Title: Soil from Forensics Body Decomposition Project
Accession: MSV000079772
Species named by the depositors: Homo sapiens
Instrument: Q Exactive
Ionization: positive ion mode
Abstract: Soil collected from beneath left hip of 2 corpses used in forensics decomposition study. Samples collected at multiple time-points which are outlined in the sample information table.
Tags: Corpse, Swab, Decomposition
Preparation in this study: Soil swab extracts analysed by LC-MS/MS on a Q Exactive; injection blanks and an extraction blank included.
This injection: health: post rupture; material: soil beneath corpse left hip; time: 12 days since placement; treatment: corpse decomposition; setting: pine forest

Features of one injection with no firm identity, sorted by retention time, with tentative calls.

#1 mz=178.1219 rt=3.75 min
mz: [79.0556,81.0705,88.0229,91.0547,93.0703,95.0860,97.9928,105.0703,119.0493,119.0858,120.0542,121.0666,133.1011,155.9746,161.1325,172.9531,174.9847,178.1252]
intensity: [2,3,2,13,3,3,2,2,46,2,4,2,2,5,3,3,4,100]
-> Neutral losses: C3H9N to 119.0493. Small ions: 133.1011 C10H13+, 119.0858 C9H11+, 95.0860 C7H11+, 93.0703 C7H9+, 91.0547 C7H7+, 81.0705 C6H9+. Tentative formulas, best first: C11H16NO+ (52% of fragment height). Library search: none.

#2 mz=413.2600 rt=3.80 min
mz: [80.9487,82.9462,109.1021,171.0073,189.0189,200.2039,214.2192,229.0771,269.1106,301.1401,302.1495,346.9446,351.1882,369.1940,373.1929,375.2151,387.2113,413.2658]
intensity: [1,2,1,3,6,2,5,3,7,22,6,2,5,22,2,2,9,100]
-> Small ions: 109.1021 C8H13+. Formula: undetermined. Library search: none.

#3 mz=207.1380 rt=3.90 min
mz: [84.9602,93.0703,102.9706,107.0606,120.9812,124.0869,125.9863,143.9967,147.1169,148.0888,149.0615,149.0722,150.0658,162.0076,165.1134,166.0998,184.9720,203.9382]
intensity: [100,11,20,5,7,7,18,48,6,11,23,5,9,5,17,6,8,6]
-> The ion is C13H19O2+. A better scan would help confirm this. Some main peaks are unassigned, so the spectrum may be mixed.

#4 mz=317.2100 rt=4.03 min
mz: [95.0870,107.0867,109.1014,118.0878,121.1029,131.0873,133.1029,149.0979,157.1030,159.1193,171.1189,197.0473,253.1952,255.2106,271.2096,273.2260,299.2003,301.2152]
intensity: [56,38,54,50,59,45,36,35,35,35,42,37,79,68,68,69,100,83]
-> Neutral losses: H2O to 299.2003, CH2O2 + H2O to 253.1952. Small ions: 109.1014 C8H13+, 107.0867 C8H11+. Formula: undetermined. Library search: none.

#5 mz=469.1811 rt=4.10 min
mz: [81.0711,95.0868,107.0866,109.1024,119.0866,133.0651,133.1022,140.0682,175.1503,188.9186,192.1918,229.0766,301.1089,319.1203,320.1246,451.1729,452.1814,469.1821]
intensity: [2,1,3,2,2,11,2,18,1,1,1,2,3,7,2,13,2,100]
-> Likely formula C24H30O8 ([M+Na]+, ion C24H30NaO8+). This ion alone may not settle the call. Estimated probability 0.75.
Annotated peaks: 469.1821: C24H30NaO8+ (precursor); 452.1814: C24H29NaO7+•; 451.1729: C24H28NaO7+ (H2O lost); 319.1203: C17H19O6+; 301.1089: C17H17O5+; 133.1022: C10H13+; 133.0651: C9H9O+; 119.0866: C9H11+; 109.1024: C8H13+; 107.0866: C8H11+; 95.0868: C7H11+; 81.0711: C6H9+

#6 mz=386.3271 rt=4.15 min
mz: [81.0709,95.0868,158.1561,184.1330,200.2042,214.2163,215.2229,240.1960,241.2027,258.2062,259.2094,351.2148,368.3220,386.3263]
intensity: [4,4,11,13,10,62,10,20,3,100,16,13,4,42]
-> Tentative composition C22H44NO4+. Estimated probability 0.73.
Annotated peaks: 386.3263: C22H44NO4+ (precursor); 258.2062: C14H28NO3+; 240.1960: C14H26NO2+; 214.2163: C13H28NO+; 184.1330: C10H18NO2+

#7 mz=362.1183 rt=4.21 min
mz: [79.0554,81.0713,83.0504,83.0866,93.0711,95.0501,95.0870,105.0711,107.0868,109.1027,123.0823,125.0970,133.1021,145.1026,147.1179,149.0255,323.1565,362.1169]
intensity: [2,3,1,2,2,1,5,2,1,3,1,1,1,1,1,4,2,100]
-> Small ions: 147.1179 C11H15+, 133.1021 C10H13+, 125.0970 C8H13O+, 105.0711 C8H9+, 95.0501 C6H7O+, 93.0711 C7H9+, 83.0866 C6H11+, 83.0504 C5H7O+, 79.0554 C6H7+. Formula: undetermined. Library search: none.

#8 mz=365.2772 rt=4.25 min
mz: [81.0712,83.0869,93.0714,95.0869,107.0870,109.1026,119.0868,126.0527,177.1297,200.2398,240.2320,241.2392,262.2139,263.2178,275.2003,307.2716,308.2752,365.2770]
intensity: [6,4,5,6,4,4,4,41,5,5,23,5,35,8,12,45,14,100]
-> Likely Lauramidopropyl betaine, CCCCCCCCCCCC(=O)NCCC[N+](C)(C)CC(=O)[O-] or a close isomer (C19H38N2O3, [M+Na]+). Estimated probability 0.81.
Possible structures for C19H38N2O3 [M+Na]+ (probability): Lauramidopropyl betaine, CCCCCCCCCCCC(=O)NCCC[N+](C)(C)CC(=O)[O-]: 0.81; something else: 0.19
Annotated peaks: 365.2770: C19H38N2NaO3+ (precursor); 307.2716: C17H36N2NaO+ (C2H2O2 lost); 275.2003: C16H28NaO2+ (C3H10N2O lost); 262.2139: C15H29NNaO+; 240.2320: C15H30NO+; 126.0527: C4H9NNaO2+; 119.0868: C9H11+

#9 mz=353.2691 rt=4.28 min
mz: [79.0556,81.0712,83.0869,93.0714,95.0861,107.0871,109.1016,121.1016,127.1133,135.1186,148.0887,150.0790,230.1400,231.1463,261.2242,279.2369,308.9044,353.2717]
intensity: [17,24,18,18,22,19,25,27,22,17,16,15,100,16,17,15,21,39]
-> Small ions: 109.1016 C8H13+, 95.0861 C7H11+. Formula: undetermined. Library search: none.

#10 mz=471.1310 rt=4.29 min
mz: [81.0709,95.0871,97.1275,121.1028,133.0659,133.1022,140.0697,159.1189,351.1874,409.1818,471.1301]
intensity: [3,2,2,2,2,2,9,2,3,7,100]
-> Tentative composition C19H30NaO8P2+. This ion alone may not settle the call.

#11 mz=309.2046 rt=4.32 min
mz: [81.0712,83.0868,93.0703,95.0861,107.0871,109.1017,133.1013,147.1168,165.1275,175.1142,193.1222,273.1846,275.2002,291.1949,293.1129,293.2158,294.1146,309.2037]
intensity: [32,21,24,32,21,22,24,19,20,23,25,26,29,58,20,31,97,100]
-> Neutral losses: H2O to 291.1949, 2 H2O to 273.1846. Small ions: 147.1168 C11H15+, 133.1013 C10H13+, 109.1017 C8H13+, 95.0861 C7H11+, 93.0703 C7H9+. Formula: undetermined. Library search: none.

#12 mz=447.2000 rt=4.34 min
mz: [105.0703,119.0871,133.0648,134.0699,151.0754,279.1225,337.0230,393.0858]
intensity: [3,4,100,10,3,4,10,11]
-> Likely formula C24H30O8 ([M+H]+, ion C24H31O8+). Class: Benzene and substituted derivatives. Estimated probability 0.87.
Annotated peaks: 133.0648: C9H9O+

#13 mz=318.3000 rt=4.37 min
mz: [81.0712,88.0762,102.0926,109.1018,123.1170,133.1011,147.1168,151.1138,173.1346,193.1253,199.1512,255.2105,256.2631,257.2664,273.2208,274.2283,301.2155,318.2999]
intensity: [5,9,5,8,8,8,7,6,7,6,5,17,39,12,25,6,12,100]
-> Tentative composition C18H40NO3+. This ion alone may not settle the call.

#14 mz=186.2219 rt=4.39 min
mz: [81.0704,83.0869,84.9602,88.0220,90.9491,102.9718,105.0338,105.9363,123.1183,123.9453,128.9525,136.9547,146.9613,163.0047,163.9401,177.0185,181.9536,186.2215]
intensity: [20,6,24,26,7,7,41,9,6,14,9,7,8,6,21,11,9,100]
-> Tentative composition C12H28N+. This spectrum alone may not be enough to confirm it.

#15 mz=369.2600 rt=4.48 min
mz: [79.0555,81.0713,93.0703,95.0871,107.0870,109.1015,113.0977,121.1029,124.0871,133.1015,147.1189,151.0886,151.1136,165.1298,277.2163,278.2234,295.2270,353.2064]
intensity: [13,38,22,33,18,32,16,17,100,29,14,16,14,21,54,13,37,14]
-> Small ions: 133.1015 C10H13+, 109.1015 C8H13+, 93.0703 C7H9+. Formula: undetermined. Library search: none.
